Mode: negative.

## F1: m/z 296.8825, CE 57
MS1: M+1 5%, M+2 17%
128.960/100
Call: Reads as inorganic or metal-containing ion. RT 6.8 min.

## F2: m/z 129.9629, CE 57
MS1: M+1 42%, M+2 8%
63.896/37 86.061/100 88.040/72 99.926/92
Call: Reads as inorganic or metal-containing ion. This scan alone may not settle the call. RT 6.8 min.

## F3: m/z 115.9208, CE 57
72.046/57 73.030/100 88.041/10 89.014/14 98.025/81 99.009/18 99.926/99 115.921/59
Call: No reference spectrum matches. No formula scored well. RT 6.8 min.

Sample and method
Source given for the study: Eggerthella lenta
MS platform: Thermo Q Exactive HF hybrid Orbitrap
Sample: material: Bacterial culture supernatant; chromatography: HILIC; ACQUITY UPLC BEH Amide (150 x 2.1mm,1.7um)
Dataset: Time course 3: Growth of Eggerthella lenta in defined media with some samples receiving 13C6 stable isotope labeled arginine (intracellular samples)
